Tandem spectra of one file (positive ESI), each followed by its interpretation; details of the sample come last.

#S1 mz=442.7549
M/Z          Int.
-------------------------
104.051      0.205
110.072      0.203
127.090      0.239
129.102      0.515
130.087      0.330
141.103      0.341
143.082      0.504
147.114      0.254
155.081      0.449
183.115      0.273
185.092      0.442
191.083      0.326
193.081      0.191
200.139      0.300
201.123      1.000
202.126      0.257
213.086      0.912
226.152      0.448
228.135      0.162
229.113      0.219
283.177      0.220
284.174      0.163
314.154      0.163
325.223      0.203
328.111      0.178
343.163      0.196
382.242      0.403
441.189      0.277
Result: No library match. No formula scored well. By mass alone: 141.103 C7H13N2O+, 130.087 C6H12NO2+. RT = 4.4 min

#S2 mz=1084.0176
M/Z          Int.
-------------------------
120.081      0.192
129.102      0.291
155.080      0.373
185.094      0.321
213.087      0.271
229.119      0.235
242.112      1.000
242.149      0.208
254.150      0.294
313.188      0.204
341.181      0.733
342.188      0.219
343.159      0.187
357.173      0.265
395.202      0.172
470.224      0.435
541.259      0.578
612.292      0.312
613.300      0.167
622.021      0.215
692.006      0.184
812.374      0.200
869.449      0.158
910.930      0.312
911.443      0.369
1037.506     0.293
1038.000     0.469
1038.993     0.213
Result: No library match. No formula scored well. Neutral losses: CH3NO to 1038.993. RT = 5.5 min

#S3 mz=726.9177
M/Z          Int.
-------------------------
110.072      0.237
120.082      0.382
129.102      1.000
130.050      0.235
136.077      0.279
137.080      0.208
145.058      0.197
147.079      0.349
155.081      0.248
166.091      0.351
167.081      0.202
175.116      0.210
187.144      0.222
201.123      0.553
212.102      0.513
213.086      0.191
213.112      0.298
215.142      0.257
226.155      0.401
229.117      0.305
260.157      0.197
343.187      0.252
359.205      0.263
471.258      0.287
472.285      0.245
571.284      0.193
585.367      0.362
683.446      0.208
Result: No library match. No formula scored well. By mass alone: 136.077 C8H10NO+, 130.050 C5H8NO3+. Often a marker: 136.077 (tyrosine immonium); isomers are possible. RT = 5.1 min

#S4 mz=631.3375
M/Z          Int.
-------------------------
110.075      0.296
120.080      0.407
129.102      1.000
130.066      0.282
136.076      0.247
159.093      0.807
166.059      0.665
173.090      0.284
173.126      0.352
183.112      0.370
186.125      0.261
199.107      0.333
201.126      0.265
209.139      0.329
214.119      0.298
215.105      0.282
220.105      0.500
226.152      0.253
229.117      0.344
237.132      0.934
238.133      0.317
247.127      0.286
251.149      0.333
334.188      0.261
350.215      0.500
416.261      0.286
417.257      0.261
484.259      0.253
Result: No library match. No formula scored well. By mass alone: 136.076 C8H10NO+, 130.066 C9H8N+. Often a marker: 136.076 (tyrosine immonium), 130.066 (indole methylene); isomers are possible. RT = 5.0 min

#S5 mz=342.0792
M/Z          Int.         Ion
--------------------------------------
89.906       0.059
140.051      0.086        C7H7FNO+
141.056      0.072
168.067      0.336
176.027      0.307
203.036      0.349        C11H8ClN2+
203.245      0.059
205.033      0.119
259.096      0.060
261.087      0.076
262.089      0.116        C17H11FN2+•
263.079      0.065
270.042      0.059        C14H9ClN3O+
272.043      0.070
277.050      0.129
288.089      0.090
289.103      0.168
296.052      0.135        C17H10ClFN2+•
297.056      0.205        C17H11ClFN2+
298.056      0.075
304.066      0.083        C15H12ClFN3O+
307.110      0.076
313.205      0.060
324.068      1.000        C18H12ClFN3+
325.070      0.174
326.067      0.278
327.060      0.076
342.080      0.323        precursor
Result: Likely alpha-Hydroxymidazolam, OCc1ncc2n1-c1ccc(Cl)cc1C(c1ccccc1F)=NC2 (C18H13ClFN3O, [M+H]+). Likely class: Benzodiazepines. RT = 4.9 min.
Structure candidates for C18H13ClFN3O [M+H]+, most likely first: alpha-Hydroxymidazolam, OCc1ncc2n1-c1ccc(Cl)cc1C(c1ccccc1F)=NC2 (87%); other (13%)

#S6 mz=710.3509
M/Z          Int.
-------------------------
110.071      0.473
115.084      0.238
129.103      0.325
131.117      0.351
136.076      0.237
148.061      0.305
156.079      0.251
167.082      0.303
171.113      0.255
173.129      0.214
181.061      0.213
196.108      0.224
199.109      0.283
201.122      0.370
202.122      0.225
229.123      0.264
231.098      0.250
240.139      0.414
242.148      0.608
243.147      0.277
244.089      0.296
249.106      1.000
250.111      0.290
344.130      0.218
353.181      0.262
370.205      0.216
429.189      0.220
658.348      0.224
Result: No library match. No formula scored well. By mass alone: 136.076 C8H10NO+. Often a marker: 136.076 (tyrosine immonium); isomers are possible. RT = 4.4 min

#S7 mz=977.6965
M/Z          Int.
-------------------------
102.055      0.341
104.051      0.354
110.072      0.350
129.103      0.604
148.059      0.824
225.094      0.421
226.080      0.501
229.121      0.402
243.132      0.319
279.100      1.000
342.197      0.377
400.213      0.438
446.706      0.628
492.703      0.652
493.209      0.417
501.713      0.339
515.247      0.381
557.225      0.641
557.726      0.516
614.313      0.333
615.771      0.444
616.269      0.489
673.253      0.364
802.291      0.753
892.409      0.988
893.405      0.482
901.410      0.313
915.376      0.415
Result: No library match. No formula scored well. By mass alone: 104.051 C7H6N+, 102.055 C4H8NO2+. RT = 5.1 min

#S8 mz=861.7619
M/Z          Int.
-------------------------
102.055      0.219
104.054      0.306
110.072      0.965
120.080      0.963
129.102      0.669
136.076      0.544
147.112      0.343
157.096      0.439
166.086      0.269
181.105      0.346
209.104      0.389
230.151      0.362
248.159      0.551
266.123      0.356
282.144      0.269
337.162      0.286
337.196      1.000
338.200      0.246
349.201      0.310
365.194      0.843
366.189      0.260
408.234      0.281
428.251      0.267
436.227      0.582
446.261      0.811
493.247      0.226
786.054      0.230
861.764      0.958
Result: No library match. No formula scored well. By mass alone: 147.112 C6H15N2O2+, 102.055 C4H8NO2+. RT = 5.5 min

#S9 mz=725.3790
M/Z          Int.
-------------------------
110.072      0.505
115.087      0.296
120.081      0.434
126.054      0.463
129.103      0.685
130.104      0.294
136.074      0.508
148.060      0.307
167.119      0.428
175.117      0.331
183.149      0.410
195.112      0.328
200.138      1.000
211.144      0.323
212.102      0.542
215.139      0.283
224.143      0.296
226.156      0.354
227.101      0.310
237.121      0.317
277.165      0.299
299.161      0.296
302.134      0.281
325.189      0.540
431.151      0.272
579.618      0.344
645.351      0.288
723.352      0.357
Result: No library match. No formula scored well. By mass alone: 167.119 C9H15N2O+, 115.087 C5H11N2O+. RT = 4.4 min

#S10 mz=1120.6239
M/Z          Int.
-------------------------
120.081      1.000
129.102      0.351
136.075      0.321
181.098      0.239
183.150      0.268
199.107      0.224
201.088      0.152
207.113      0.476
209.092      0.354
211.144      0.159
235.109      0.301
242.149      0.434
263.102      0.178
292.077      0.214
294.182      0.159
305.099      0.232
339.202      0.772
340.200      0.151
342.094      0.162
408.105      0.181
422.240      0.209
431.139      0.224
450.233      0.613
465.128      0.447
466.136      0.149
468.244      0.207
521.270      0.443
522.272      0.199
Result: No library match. No formula scored well. RT = 5.4 min

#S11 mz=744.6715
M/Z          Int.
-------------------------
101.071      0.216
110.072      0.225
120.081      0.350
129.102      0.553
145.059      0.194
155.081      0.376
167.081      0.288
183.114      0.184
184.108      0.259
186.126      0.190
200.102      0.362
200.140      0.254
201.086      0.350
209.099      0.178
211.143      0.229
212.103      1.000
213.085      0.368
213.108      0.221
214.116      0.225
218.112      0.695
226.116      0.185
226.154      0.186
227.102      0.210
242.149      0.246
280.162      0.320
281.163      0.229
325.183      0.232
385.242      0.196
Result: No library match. No formula scored well. By mass alone: 145.059 C5H9N2O3+, 101.071 C4H9N2O+. RT = 5.2 min

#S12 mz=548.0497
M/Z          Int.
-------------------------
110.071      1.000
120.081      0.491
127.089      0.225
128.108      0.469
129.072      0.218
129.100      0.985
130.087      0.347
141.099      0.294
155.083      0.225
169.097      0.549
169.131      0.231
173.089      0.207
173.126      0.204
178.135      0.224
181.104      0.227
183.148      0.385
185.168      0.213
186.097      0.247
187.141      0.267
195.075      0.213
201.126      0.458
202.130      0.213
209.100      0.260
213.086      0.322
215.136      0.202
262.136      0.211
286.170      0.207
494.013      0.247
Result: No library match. No formula scored well. By mass alone: 130.087 C6H12NO2+, 128.108 C7H14NO+. RT = 4.5 min

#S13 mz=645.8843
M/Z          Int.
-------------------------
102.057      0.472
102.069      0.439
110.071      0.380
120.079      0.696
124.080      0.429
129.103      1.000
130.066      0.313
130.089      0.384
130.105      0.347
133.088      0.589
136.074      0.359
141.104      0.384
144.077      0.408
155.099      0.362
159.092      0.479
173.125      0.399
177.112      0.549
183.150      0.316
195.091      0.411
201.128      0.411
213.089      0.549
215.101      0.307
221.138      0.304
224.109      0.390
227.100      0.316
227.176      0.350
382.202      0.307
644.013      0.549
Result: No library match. No formula scored well. By mass alone: 130.066 C9H8N+. Often a marker: 130.066 (indole methylene); isomers are possible. RT = 5.1 min

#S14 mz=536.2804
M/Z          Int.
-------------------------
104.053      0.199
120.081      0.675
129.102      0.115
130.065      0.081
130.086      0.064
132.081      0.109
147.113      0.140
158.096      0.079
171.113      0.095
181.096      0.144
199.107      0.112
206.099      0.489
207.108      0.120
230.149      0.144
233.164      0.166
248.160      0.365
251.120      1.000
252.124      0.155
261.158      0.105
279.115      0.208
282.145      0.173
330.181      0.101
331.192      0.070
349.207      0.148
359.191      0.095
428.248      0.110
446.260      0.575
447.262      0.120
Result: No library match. No formula scored well. By mass alone: 158.096 C11H12N+, 132.081 C9H10N+, 130.065 C9H8N+. RT = 4.7 min

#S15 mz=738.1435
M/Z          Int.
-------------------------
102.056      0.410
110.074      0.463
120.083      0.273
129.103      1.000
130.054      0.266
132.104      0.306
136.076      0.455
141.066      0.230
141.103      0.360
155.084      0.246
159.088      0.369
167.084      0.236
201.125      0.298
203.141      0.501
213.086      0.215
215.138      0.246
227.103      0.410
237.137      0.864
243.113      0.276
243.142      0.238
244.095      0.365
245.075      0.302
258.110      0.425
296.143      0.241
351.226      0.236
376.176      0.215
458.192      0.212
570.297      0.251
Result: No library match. No formula scored well. By mass alone: 141.103 C7H13N2O+, 102.056 C4H8NO2+. RT = 5.1 min

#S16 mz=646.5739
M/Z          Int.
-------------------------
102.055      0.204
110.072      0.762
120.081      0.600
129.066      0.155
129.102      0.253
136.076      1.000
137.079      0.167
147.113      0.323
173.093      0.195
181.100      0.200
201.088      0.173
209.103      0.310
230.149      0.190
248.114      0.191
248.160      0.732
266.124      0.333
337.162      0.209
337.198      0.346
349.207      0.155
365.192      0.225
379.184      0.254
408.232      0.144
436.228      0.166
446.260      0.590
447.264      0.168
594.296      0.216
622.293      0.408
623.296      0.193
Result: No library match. No formula scored well. By mass alone: 102.055 C4H8NO2+. RT = 5.5 min

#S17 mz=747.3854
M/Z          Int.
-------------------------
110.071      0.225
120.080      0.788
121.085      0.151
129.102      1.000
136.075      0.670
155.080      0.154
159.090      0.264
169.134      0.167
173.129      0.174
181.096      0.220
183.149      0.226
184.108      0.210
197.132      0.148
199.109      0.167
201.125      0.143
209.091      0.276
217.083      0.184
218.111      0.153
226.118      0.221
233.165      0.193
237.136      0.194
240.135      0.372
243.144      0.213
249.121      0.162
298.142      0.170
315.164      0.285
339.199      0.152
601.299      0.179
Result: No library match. No formula scored well. By mass alone: 169.134 C9H17N2O+. RT = 5.8 min

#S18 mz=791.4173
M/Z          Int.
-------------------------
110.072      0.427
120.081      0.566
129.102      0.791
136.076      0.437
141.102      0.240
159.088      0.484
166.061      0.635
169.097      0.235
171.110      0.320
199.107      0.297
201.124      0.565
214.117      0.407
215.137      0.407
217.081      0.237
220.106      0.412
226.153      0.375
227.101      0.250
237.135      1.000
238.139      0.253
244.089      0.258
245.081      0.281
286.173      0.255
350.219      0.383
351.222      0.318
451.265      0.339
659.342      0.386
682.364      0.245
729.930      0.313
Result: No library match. No formula scored well. RT = 4.9 min

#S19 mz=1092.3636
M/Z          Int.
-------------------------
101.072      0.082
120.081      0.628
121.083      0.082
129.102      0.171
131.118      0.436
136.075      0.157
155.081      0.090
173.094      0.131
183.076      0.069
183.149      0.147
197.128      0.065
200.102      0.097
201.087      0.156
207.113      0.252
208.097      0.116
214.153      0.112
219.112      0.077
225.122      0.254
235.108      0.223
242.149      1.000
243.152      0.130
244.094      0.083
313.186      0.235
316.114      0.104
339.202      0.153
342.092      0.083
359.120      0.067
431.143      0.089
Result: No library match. No formula scored well. By mass alone: 131.118 C6H15N2O+, 101.072 C4H9N2O+. RT = 5.4 min

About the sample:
Species: Homo sapiens
Acquired on: maXis
Study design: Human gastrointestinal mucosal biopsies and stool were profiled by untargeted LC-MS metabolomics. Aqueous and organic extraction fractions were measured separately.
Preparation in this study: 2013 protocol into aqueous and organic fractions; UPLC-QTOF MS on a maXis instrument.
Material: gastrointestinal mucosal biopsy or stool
Method: aqueous extract, maXis
Project: Human dataset
Tags: Human, Gastrointestinal tract
